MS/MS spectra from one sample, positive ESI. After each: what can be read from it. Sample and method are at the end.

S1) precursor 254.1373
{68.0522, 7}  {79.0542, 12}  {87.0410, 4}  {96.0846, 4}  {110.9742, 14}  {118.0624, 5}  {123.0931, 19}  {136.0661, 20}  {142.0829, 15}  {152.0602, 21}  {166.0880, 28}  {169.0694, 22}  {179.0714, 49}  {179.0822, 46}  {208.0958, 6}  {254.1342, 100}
Mass differences fit C2H6O to 208.0958. Low-mass fragments fit 79.0542 C6H7+. Eluted at 700 s.

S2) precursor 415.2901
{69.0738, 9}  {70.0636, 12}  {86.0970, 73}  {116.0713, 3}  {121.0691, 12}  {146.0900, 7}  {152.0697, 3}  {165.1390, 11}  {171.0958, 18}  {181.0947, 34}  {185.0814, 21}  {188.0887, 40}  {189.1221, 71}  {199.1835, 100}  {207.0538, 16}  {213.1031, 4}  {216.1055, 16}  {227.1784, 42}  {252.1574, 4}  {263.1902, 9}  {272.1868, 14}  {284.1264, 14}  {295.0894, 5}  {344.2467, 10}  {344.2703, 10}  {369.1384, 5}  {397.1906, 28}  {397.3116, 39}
Low-mass fragments fit 165.1390 C10H17N2+, 86.0970 C5H12N+. Eluted at 700 s.

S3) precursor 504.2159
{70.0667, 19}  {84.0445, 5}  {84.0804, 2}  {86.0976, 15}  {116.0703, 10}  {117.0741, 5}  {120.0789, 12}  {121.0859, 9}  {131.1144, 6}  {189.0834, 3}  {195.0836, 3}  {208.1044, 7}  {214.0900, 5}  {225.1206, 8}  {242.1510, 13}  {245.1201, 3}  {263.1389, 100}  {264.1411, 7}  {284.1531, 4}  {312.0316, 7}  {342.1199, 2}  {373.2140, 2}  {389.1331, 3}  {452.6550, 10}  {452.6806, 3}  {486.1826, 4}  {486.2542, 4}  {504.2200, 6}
Ion C24H31N4O8+, likely [M+H]+ of C24H30N4O8; structure open. The selected precursor is its M+1 isotope peak. Confidence 0.88. Eluted at 701 s.

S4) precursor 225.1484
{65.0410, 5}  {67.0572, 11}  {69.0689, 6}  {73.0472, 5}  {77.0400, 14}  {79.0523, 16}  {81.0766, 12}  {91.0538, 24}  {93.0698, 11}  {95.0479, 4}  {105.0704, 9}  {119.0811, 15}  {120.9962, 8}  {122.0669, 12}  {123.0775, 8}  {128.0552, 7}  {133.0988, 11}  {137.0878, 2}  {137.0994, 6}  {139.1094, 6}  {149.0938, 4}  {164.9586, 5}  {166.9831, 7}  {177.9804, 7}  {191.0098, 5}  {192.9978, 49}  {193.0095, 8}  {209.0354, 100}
Tentative composition C13H21O3+. Much of the strong signal is not assigned to this ion. Eluted at 701 s.

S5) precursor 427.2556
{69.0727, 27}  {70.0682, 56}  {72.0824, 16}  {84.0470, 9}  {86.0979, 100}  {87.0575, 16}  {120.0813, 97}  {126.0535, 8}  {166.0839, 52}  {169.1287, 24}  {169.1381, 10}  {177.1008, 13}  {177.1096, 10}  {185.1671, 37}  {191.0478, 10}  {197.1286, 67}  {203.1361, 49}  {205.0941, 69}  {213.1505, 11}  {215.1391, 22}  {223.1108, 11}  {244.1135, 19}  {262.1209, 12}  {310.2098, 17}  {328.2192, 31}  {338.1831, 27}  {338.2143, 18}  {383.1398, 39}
Low-mass fragments fit 120.0813 C8H10N+. Eluted at 703 s.

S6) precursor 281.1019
{77.0389, 27} [C6H5+]  {91.0535, 33} [C7H7+]  {115.0537, 77} [C9H7+]  {127.0542, 72} [C10H7+]  {128.0625, 83} [C10H8+•]  {129.0688, 70} [C10H9+]  {131.0868, 38} [C10H11+]  {141.0757, 46}  {144.0576, 100} [C10H8O+•]  {145.0647, 48} [C10H9O+]  {157.0652, 71} [C11H9O+]  {159.0790, 48}  {160.0523, 49} [C10H8O2+•]  {173.0614, 55}  {185.0558, 38}  {187.0747, 30} [C12H11O2+]  {189.0535, 41} [C11H9O3+]  {193.0917, 40}  {202.0607, 38}  {204.0783, 86} [C12H12O3+•]  {207.1491, 58}  {217.0917, 43}  {233.0845, 29}  {235.0671, 41}  {263.0780, 31}  {263.0962, 79}  {264.1615, 67}  {265.0184, 51}
Tentative composition C14H17O6+. Confidence 0.81. Eluted at 704 s.
Candidates for C14H16O6 [M+H]+, with the chance of each: Zhepeiresinol, COc1cc(C2OCC3C(=O)OCC32)cc(OC)c1O: 0.10; COc1cc(C2OCC3C(=O)OCC32)cc(O)c1OC: 0.06; Infectopyrone A, COc1cc(C(C)=CC(C)=CC(=O)O)oc(=O)c1CO: 0.05; other: 0.79

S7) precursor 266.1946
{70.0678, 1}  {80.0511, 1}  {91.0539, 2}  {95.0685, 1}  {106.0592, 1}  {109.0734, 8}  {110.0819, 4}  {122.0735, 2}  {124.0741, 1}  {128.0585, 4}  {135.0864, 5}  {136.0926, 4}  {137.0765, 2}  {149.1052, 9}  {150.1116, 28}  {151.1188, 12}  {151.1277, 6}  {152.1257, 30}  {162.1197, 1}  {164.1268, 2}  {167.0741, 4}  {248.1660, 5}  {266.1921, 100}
Ion formula C15H25N2O2+; adduct and structure open. The selected precursor is its M+1 isotope peak. Eluted at 705 s.

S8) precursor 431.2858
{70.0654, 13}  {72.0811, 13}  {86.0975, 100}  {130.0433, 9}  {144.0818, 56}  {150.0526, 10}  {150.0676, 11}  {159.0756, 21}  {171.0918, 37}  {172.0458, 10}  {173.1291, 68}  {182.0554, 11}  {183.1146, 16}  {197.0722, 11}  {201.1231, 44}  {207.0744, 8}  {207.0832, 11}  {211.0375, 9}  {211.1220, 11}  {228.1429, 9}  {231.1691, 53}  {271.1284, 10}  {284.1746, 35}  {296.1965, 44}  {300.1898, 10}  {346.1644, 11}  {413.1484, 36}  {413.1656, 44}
Low-mass fragments fit 144.0818 C10H10N+, 86.0975 C5H12N+, 72.0811 C4H10N+, 70.0654 C4H8N+. Eluted at 705 s.

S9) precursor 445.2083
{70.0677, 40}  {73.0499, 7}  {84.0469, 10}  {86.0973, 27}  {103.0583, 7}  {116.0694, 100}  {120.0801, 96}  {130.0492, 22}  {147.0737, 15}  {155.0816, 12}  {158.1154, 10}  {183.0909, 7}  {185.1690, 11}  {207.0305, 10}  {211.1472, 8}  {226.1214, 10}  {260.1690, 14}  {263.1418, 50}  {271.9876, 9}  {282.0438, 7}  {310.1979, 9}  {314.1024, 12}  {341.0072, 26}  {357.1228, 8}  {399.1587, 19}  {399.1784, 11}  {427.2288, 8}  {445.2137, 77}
Low-mass fragments fit 116.0694 C5H10NO2+, 86.0973 C5H12N+. Eluted at 705 s.

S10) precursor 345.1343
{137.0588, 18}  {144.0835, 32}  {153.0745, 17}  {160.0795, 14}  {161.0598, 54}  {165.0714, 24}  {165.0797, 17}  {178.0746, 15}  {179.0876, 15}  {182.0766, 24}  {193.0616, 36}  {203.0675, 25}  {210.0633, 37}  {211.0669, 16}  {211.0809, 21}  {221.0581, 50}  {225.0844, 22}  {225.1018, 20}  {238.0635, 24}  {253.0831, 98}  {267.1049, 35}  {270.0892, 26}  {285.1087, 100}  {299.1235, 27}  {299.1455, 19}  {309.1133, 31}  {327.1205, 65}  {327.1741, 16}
Ion formula C19H21O6+; adduct and structure open. This scan alone may not settle the call. Much of the strong signal is not assigned to this ion. Eluted at 706 s.

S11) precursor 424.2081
{70.0666, 20}  {86.0947, 7}  {91.0573, 8}  {98.0950, 20}  {137.0803, 12} [C5H13O4+]  {144.1012, 100} [C7H14NO2+]  {151.0447, 10}  {176.0665, 11} [C5H10N3O4+]  {204.0722, 11}  {207.1085, 8}  {213.1200, 39}  {213.1324, 12}  {228.1110, 12} [C10H16N2O4+•]  {231.0276, 12}  {249.0975, 8} [C10H17O7+]  {253.1150, 25}  {259.1318, 30} [C16H19O3+]  {259.1453, 13} [C15H19N2O2+]  {274.1167, 9}  {284.1000, 13} [C12H16N2O6+•]  {292.1161, 18}  {304.0754, 14}  {314.1412, 14}  {338.1232, 10} [C16H20NO7+]  {360.1700, 60} [C19H24N2O5+•]  {361.1505, 15} [C19H23NO6+•]  {378.0782, 10}  {406.1561, 27}
Tentative composition C20H30N3O7+. This spectrum alone may not be enough to confirm it. Confidence 0.66. Eluted at 706 s.
Candidates for C20H29N3O7 [M+H]+, with the chance of each: Ile-Glu-Tyr, CCC(C)C(N)C(=O)NC(CCC(=O)O)C(=O)NC(Cc1ccc(O)cc1)C(=O)O: 0.33; Leu-Glu-Tyr, CC(C)CC(N)C(=O)NC(CCC(=O)O)C(=O)NC(Cc1ccc(O)cc1)C(=O)O: 0.03; other: 0.64

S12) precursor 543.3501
{70.0655, 15} [C4H8N+]  {86.0960, 66} [C5H12N+]  {120.0789, 23}  {132.1055, 13}  {158.1012, 13}  {186.0886, 32}  {187.1080, 43} [C8H15N2O3+]  {188.1144, 27} [C6H14N5O2+]  {199.1800, 40} [C11H23N2O+]  {227.1078, 11} [C15H15O2+]  {227.1688, 15}  {228.1378, 32} [C15H18NO+]  {260.1607, 24} [C11H22N3O4+]  {271.1808, 40} [C17H23N2O+]  {284.1949, 59}  {287.1843, 18}  {299.1633, 40}  {299.1796, 19}  {317.1710, 24} [C14H25N2O6+]  {335.1714, 12}  {361.1679, 13}  {363.1258, 16}  {412.2448, 29} [C20H34N3O6+]  {430.2530, 47} [C20H36N3O7+]  {459.2179, 43}  {525.2890, 11}  {541.6071, 15}  {543.3528, 100} [C25H47N6O7+ (precursor)]
Ion C25H47N6O7+, likely [M+H]+ of C25H46N6O7; structure open. This scan alone may not settle the call. Confidence 0.89. Eluted at 706 s.

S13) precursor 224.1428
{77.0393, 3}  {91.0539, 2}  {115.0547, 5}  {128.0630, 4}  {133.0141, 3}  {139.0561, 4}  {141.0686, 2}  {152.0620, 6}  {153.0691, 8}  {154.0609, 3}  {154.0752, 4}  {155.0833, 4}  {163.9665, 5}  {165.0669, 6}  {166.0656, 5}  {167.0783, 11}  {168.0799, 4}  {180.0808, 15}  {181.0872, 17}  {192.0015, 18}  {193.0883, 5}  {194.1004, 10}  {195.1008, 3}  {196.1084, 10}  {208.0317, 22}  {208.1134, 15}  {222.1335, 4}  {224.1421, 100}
Ion formula C16H18N+; adduct and structure open. This scan alone may not settle the call. Eluted at 708 s.

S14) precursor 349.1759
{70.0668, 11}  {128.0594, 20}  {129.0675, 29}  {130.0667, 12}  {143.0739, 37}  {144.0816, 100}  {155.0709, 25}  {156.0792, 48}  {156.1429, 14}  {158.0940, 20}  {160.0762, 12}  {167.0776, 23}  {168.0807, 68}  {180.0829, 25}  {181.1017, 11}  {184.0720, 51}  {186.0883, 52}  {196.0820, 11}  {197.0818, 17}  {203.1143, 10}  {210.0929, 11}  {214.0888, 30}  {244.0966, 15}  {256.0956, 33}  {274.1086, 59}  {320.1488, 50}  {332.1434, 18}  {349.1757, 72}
Low-mass fragments fit 155.0709 C8H11O3+, 144.0816 C10H10N+. Eluted at 708 s.

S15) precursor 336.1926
{69.0707, 8} [C5H9+]  {75.0566, 12}  {86.0966, 58} [C5H12N+]  {103.0544, 5} [C8H7+]  {107.0514, 3}  {120.0805, 54} [C8H10N+]  {131.0497, 2}  {143.1176, 100} [C7H15N2O+]  {166.0857, 22} [C9H12NO2+]  {171.1132, 12} [C8H15N2O2+]  {336.1904, 3} [C17H26N3O4+ (precursor)]
[M+H]+ of C17H25N3O4; a weak lead is Gly-Leu-Phe, CC(C)CC(NC(=O)CN)C(=O)NC(Cc1ccccc1)C(=O)O or something close to it. Confidence 0.52. Eluted at 709 s.
Candidates for C17H25N3O4 [M+H]+, with the chance of each: Gly-Ile-Phe, CCC(C)C(NC(=O)CN)C(=O)NC(Cc1ccccc1)C(=O)O: 0.22; Gly-Leu-Phe, CC(C)CC(NC(=O)CN)C(=O)NC(Cc1ccccc1)C(=O)O: 0.19; other: 0.59

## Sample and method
Source given for the study: vinegar
Acquired on: Agilent 5977B,  TripleTOF5600
This injection: material: commercial vinegar
Project: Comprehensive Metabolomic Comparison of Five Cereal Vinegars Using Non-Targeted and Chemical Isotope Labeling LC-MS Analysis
Keywords: GC-MS, LC-MS
